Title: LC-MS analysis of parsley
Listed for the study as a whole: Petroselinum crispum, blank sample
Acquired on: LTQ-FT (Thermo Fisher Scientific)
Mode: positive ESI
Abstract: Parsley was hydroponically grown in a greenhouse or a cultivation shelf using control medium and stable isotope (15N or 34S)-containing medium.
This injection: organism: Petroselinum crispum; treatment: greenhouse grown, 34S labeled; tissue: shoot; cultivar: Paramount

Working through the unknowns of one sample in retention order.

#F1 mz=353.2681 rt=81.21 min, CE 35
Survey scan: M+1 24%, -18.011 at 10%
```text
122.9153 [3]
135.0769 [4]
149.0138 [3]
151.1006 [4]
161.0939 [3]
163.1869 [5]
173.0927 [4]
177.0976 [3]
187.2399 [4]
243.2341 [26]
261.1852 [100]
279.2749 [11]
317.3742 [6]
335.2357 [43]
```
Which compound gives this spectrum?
Ion formula C21H37O4+; adduct and structure open. This scan alone may not settle the call. Much of the strong signal is not assigned to this ion.

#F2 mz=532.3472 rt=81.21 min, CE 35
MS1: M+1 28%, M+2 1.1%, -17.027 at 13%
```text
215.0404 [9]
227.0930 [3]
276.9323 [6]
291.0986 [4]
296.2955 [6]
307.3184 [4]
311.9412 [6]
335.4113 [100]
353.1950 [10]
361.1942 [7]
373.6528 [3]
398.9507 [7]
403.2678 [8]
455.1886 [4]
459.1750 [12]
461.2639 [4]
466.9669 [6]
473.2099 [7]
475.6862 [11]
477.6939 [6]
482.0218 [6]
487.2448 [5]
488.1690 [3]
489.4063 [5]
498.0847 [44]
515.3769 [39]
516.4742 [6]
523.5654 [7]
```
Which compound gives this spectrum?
Tentative composition C27H50NO9+. This scan alone may not settle the call. Much of the strong signal is not assigned to this ion.

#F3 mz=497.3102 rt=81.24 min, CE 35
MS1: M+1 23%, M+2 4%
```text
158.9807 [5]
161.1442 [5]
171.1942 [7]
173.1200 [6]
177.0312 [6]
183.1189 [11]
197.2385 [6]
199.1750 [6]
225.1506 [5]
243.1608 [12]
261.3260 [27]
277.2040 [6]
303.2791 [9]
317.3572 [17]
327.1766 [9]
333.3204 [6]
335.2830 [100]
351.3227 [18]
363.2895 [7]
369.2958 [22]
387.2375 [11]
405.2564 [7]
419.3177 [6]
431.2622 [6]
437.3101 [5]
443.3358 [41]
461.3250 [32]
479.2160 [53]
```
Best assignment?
Tentative composition C27H45O8+. This scan alone may not settle the call. Much of the strong signal is not assigned to this ion.

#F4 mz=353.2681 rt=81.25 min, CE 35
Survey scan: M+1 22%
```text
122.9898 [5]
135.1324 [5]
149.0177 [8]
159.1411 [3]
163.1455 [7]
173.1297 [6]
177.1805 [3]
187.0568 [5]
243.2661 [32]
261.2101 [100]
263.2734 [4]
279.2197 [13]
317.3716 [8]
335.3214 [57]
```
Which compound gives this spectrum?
Ion formula C21H37O4+; adduct and structure open. This scan alone may not settle the call. Much of the strong signal is not assigned to this ion.

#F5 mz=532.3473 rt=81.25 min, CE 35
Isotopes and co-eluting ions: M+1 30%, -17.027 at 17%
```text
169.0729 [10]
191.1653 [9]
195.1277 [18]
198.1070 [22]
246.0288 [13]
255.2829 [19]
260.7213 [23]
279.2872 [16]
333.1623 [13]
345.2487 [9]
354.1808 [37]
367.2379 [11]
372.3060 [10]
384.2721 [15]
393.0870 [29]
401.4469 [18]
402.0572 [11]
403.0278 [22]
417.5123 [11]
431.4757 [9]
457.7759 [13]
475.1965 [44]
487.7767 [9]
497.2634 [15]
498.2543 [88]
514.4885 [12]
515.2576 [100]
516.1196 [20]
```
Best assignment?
Tentative composition C27H50NO9+. This scan alone may not settle the call. Much of the strong signal is not assigned to this ion.

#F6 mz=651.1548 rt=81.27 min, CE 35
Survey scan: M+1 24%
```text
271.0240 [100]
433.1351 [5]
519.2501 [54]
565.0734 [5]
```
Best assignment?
Ion formula C29H31O17+; adduct and structure open. This scan alone may not settle the call.

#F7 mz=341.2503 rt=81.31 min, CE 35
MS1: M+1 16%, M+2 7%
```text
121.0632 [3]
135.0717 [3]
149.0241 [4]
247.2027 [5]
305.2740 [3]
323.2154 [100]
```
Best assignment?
Tentative composition C20H37O2S+. This scan alone may not settle the call. Much of the strong signal is not assigned to this ion.

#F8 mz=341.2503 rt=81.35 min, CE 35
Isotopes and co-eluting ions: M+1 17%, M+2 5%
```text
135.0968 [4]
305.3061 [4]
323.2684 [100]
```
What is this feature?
Tentative composition C20H37O2S+. This scan alone may not settle the call. Much of the strong signal is not assigned to this ion.

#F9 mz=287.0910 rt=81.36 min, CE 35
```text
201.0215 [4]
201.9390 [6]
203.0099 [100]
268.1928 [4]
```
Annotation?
Ion formula C16H15O5+; adduct and structure open. This scan alone may not settle the call. Much of the strong signal is not assigned to this ion.

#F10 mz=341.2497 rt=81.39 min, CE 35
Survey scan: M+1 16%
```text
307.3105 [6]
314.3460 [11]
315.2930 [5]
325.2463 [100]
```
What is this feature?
Tentative composition C20H37O2S+. This scan alone may not settle the call. Much of the strong signal is not assigned to this ion.

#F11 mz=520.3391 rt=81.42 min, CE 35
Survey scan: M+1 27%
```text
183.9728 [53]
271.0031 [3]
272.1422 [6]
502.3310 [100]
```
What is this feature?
Tentative composition C26H51NO7P+. This scan alone may not settle the call.

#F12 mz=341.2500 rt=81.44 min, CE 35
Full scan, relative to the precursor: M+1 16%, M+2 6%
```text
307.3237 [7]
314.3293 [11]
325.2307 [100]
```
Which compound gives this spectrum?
Tentative composition C20H37O2S+. This scan alone may not settle the call. Much of the strong signal is not assigned to this ion.

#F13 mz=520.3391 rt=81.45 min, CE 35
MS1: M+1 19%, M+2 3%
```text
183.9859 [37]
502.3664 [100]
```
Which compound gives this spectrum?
Tentative composition C26H51NO7P+. This scan alone may not settle the call. Much of the strong signal is not assigned to this ion.

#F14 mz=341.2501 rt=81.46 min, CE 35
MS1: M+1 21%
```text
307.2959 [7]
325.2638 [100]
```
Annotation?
Tentative composition C20H37O2S+. This scan alone may not settle the call. Much of the strong signal is not assigned to this ion.

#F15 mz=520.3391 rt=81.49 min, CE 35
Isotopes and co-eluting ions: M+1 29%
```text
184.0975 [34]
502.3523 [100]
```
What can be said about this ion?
Tentative composition C26H51NO7P+. This scan alone may not settle the call. Much of the strong signal is not assigned to this ion.

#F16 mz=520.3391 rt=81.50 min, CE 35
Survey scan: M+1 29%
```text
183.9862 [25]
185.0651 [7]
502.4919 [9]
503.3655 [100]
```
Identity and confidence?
Tentative composition C26H51NO7P+. This scan alone may not settle the call. Much of the strong signal is not assigned to this ion.

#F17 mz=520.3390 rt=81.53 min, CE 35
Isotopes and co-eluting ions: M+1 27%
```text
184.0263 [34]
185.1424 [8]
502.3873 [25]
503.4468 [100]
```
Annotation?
Tentative composition C26H51NO7P+. This scan alone may not settle the call. Much of the strong signal is not assigned to this ion.

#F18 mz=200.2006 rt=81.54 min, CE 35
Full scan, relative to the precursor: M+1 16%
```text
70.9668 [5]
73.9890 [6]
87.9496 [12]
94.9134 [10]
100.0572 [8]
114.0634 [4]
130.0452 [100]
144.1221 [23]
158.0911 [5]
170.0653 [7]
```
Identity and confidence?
Tentative composition C12H26NO+. Much of the strong signal is not assigned to this ion.

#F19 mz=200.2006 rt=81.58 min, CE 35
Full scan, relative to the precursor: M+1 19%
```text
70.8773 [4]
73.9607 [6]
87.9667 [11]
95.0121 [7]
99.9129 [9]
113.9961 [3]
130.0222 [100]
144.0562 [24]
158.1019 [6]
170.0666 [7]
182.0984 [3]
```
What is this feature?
Tentative composition C12H26NO+. Much of the strong signal is not assigned to this ion.
